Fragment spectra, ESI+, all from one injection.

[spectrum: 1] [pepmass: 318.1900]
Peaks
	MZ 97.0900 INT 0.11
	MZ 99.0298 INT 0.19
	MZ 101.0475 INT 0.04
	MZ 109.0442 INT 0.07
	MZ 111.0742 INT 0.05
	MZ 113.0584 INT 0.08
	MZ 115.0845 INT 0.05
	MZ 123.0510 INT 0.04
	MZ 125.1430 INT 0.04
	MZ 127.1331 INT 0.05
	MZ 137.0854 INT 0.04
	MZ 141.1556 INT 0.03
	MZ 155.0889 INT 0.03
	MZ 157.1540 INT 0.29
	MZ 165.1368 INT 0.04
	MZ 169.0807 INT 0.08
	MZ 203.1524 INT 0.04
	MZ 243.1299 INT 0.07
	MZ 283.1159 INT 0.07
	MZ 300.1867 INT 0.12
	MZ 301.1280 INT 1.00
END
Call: Best ion formula, uncertain: C15H28NO6+. A better scan would help confirm this. Much of the strong signal is not assigned to this ion. Elutes at 15.6 min.

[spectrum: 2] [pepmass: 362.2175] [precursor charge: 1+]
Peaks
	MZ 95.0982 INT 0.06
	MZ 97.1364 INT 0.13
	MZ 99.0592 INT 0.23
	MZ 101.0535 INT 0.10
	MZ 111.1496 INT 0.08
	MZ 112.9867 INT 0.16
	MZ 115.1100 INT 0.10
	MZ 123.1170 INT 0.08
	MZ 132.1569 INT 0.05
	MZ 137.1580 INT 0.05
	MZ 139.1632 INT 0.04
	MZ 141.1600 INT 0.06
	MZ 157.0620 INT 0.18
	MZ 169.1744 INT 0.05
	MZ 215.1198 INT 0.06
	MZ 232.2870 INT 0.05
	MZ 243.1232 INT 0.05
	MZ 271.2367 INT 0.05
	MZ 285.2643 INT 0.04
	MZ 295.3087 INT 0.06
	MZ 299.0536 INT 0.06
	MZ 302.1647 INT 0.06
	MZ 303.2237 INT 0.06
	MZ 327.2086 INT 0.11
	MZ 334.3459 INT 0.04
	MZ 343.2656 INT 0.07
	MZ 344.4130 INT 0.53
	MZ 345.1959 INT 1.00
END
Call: Ion formula C17H32NO7+; adduct and structure open. A better scan would help confirm this. Elutes at 15.7 min.

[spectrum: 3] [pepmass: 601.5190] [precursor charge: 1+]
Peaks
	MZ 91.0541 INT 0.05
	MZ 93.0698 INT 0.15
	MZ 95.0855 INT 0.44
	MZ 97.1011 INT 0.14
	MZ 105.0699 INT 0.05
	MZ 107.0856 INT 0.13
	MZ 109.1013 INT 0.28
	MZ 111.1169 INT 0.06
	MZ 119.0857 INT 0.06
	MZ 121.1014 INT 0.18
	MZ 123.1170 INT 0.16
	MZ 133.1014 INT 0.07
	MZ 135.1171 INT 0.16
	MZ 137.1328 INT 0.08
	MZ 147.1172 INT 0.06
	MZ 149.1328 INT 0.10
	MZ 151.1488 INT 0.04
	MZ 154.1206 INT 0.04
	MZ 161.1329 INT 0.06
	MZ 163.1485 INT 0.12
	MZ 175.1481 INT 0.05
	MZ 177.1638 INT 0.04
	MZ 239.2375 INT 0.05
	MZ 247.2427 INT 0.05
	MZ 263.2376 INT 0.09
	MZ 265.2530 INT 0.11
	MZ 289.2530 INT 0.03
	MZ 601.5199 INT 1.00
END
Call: C39H69O4+; most likely C39H70O5 as [M+H-H2O]+. No structure assigned. Estimated probability 0.83. Elutes at 15.7 min.
Annotated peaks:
91.0541 C7H7+
93.0698 C7H9+
95.0855 C7H11+
97.1011 C7H13+
105.0699 C8H9+
107.0856 C8H11+
109.1013 C8H13+
111.1169 C8H15+
119.0857 C9H11+
121.1014 C9H13+
123.1170 C9H15+
133.1014 C10H13+
135.1171 C10H15+
137.1328 C10H17+
147.1172 C11H15+
149.1328 C11H17+
151.1488 C11H19+
161.1329 C12H17+
163.1485 C12H19+
175.1481 C13H19+
177.1638 C13H21+
239.2375 C16H31O+
247.2427 C18H31+
263.2376 C18H31O+
265.2530 C18H33O+
289.2530 C20H33O+
601.5199 C39H69O4+ (precursor)

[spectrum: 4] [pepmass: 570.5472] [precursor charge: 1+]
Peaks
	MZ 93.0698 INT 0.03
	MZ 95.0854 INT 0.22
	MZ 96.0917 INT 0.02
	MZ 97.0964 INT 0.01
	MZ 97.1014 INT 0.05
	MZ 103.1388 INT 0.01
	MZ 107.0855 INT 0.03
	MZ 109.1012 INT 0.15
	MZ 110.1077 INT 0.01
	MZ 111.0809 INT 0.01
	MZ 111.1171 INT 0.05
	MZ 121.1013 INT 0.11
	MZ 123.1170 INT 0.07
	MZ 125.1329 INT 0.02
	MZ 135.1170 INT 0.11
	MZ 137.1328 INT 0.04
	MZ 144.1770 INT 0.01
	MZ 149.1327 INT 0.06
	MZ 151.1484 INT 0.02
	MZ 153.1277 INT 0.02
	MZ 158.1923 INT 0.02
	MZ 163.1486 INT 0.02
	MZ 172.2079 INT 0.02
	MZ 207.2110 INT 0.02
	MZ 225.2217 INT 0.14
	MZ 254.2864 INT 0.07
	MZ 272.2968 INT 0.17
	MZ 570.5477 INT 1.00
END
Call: Low-mass fragments fit 163.1486 C12H19+, 153.1277 C10H17O+, 151.1484 C11H19+, 149.1327 C11H17+, 137.1328 C10H17+, 135.1170 C10H15+, 125.1329 C9H17+, 123.1170 C9H15+, 121.1013 C9H13+, 111.1171 C8H15+, 109.1012 C8H13+, 107.0855 C8H11+, 97.1014 C7H13+, 95.0854 C7H11+, 93.0698 C7H9+. No formula scored well. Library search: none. Elutes at 15.8 min.

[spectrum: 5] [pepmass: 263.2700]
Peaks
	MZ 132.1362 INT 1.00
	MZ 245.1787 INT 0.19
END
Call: Best ion formula, uncertain: C14H35N2O2+. A better scan would help confirm this. Much of the strong signal is not assigned to this ion. Elutes at 15.8 min.

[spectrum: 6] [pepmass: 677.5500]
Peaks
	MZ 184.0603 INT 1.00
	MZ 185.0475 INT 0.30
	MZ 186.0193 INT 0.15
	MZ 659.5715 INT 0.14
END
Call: Best ion formula, uncertain: C37H76N2O6P+. The selected precursor is its M+2 isotope peak. Elutes at 16.2 min.

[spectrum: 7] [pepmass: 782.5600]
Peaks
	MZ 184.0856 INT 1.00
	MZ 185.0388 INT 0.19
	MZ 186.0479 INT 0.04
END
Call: Best ion formula, uncertain: C44H79NO8P+. The selected precursor is its M+2 isotope peak. Estimated probability 0.51. Elutes at 16.2 min.

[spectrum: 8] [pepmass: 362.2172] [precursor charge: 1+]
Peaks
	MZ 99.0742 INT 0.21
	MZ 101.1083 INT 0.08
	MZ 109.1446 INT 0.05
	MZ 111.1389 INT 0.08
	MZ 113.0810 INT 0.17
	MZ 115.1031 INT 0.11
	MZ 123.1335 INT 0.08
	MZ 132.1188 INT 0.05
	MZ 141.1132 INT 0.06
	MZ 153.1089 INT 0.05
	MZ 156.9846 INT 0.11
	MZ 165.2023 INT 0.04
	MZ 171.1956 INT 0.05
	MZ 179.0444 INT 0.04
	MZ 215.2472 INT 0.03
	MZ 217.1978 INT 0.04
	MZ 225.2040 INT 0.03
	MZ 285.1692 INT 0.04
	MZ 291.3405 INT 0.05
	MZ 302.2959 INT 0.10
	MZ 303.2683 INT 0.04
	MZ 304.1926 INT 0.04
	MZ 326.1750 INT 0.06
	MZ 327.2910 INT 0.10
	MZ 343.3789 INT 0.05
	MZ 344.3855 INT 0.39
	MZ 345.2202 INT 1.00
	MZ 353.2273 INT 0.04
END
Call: Ion formula C17H32NO7+; adduct and structure open. A better scan would help confirm this. Elutes at 16.3 min.

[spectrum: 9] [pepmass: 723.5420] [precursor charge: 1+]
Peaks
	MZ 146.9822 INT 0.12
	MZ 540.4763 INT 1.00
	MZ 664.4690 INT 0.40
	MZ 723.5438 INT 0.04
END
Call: A weak lead: SM 34:2;O2, C39H77N2O6P, [M+Na]+. Estimated probability 0.55. Elutes at 16.4 min.
Annotated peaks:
146.9822 C2H5NaO4P+
664.4690 C36H68NNaO6P+ (loss of C3H9N)
723.5438 C39H77N2NaO6P+ (precursor)

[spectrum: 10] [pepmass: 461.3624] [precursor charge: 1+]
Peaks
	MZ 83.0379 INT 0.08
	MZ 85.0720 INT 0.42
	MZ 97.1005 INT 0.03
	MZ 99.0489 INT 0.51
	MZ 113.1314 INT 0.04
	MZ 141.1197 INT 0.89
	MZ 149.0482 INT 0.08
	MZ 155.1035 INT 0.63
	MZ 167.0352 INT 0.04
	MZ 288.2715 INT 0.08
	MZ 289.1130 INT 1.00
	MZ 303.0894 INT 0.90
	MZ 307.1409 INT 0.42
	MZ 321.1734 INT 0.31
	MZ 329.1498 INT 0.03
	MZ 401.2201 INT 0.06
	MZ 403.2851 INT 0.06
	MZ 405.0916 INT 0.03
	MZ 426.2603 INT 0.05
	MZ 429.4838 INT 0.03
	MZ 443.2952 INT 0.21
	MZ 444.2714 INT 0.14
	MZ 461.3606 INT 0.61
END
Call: Ion formula C29H49O4+; adduct and structure open. A better scan would help confirm this. Much of the strong signal is not assigned to this ion. Elutes at 16.4 min.

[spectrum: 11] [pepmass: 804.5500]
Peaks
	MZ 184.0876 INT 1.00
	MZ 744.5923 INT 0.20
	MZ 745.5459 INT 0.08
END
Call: Best ion formula, uncertain: C46H79NO8P+. A better scan would help confirm this. Estimated probability 0.82. Elutes at 16.6 min.
Annotated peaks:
184.0876 C13H12O+•

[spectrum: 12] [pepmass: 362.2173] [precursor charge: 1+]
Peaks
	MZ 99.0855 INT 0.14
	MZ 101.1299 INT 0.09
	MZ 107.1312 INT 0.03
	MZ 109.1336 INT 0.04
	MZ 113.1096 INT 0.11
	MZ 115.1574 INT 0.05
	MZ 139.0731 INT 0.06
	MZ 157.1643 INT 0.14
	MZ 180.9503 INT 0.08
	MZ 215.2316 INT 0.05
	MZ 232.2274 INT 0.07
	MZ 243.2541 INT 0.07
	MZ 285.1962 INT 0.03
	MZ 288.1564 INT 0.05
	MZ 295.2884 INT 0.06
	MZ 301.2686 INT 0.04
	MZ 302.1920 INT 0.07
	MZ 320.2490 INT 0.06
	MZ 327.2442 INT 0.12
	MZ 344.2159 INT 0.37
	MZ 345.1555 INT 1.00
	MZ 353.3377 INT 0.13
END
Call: Ion formula C17H32NO7+; adduct and structure open. A better scan would help confirm this. Elutes at 16.7 min.

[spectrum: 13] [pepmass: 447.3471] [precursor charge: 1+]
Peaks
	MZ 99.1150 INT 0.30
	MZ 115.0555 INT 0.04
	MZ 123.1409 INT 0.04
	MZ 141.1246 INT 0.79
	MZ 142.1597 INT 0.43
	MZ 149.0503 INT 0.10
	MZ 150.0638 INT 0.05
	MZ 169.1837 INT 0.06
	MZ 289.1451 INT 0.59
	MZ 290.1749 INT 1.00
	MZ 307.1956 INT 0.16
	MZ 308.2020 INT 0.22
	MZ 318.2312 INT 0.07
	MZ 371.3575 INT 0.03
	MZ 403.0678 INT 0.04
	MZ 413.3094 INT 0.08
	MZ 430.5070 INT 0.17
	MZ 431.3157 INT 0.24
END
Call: Best ion formula, uncertain: C28H47O4+. A better scan would help confirm this. Much of the strong signal is not assigned to this ion. Elutes at 16.8 min.

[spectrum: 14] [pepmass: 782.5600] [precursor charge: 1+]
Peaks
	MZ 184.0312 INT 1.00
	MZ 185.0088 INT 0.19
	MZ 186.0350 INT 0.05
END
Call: Likely the lipid PC 36:5 (C44H78NO8P, [M+H]+). The selected precursor is its M+2 isotope peak. Estimated probability 0.72. Elutes at 16.9 min.

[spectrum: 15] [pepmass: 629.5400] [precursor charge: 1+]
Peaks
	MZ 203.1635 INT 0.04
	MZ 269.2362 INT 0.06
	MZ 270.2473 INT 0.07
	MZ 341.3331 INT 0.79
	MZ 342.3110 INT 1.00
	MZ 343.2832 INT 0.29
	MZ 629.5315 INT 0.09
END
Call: Best ion formula, uncertain: C41H71O4+. The selected precursor is its M+2 isotope peak. Elutes at 17.0 min.

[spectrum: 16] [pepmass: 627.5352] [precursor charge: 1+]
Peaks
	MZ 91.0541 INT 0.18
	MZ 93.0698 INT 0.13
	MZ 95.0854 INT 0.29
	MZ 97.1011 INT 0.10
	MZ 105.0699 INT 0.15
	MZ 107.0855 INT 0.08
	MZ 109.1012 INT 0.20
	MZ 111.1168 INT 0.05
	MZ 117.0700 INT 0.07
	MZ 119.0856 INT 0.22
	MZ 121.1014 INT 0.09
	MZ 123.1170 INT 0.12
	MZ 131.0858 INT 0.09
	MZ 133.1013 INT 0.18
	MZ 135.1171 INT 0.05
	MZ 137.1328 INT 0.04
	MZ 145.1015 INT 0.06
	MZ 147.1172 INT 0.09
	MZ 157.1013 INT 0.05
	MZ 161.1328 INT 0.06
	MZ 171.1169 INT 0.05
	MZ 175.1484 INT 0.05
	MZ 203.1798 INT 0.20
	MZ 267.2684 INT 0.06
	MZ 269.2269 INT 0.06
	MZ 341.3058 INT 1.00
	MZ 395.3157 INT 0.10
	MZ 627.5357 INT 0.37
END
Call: Best ion formula, uncertain: C41H71O4+. Elutes at 17.0 min.
Annotated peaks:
91.0541 C7H7+
93.0698 C7H9+
95.0854 C7H11+
97.1011 C7H13+
105.0699 C8H9+
107.0855 C8H11+
109.1012 C8H13+
111.1168 C8H15+
117.0700 C9H9+
119.0856 C9H11+
121.1014 C9H13+
123.1170 C9H15+
131.0858 C10H11+
133.1013 C10H13+
135.1171 C10H15+
137.1328 C10H17+
145.1015 C11H13+
147.1172 C11H15+
157.1013 C12H13+
161.1328 C12H17+
171.1169 C13H15+
175.1484 C13H19+
203.1798 C15H23+
267.2684 C18H35O+
269.2269 C20H29+
341.3058 C21H41O3+
395.3157 C24H43O4+
627.5357 C41H71O4+ (precursor)

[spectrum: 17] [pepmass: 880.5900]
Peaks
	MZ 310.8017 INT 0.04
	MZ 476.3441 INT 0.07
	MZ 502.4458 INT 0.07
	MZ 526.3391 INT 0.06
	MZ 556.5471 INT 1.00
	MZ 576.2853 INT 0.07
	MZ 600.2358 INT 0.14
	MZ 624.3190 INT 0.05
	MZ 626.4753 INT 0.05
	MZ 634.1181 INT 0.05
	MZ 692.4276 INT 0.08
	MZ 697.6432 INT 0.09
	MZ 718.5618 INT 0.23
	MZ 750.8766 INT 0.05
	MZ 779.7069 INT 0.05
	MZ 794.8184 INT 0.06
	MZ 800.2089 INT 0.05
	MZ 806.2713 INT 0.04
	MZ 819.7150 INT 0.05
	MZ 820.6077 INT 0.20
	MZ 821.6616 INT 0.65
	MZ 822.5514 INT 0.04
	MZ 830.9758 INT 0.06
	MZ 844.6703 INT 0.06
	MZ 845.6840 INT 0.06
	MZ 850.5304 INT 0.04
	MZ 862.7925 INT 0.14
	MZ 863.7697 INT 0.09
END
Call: Best ion formula, uncertain: C45H87NO13P+. Estimated probability 0.56. Elutes at 17.3 min.
Annotated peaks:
502.4458 C29H60NO5+
526.3391 C28H48NO8+
556.5471 C38H70NO+
626.4753 C32H69NO8P+
718.5618 C43H76NO7+ (loss of C2H11O6P)
822.5514 C42H81NO12P+ (loss of C3H6O)

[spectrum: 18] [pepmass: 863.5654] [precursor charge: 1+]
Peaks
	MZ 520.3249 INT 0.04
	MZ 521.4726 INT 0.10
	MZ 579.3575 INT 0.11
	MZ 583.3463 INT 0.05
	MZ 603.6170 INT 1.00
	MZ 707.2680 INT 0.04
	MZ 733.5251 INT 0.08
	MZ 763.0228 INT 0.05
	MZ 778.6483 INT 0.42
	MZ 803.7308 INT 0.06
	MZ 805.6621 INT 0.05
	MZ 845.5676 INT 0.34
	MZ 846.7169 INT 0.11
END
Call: Best ion formula, uncertain: C45H84O13P+. A better scan would help confirm this. Much of the strong signal is not assigned to this ion. Elutes at 17.3 min.

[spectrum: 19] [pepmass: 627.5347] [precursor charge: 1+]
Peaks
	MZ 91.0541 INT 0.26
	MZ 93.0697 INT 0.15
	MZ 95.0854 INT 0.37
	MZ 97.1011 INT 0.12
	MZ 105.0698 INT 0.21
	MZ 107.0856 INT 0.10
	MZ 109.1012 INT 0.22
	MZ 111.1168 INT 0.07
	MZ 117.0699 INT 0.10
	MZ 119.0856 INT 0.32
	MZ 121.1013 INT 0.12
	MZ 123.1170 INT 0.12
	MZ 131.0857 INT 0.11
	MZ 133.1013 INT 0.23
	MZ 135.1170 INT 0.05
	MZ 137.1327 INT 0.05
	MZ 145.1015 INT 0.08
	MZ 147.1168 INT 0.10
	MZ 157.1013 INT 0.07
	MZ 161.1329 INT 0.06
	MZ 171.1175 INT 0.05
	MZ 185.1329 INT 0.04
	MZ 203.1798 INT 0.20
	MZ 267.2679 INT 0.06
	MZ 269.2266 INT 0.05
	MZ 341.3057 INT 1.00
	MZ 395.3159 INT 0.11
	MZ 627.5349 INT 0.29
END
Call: Best ion formula, uncertain: C41H71O4+. Elutes at 17.3 min.
Annotated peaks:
91.0541 C7H7+
93.0697 C7H9+
95.0854 C7H11+
97.1011 C7H13+
105.0698 C8H9+
107.0856 C8H11+
109.1012 C8H13+
111.1168 C8H15+
117.0699 C9H9+
119.0856 C9H11+
121.1013 C9H13+
123.1170 C9H15+
131.0857 C10H11+
133.1013 C10H13+
135.1170 C10H15+
137.1327 C10H17+
145.1015 C11H13+
147.1168 C11H15+
157.1013 C12H13+
161.1329 C12H17+
171.1175 C13H15+
185.1329 C14H17+
203.1798 C15H23+
267.2679 C18H35O+
269.2266 C20H29+
341.3057 C21H41O3+
395.3159 C24H43O4+
627.5349 C41H71O4+ (precursor)

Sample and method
Sample origin: Homo sapiens
Mass spectrometer: LTQ Velos ETD
Preparation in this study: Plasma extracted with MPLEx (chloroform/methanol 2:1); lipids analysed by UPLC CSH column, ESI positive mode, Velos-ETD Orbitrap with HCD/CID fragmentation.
Material: blood plasma
Clinical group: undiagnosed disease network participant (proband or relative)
Method: LC-MS/MS lipidomics, positive mode
Study: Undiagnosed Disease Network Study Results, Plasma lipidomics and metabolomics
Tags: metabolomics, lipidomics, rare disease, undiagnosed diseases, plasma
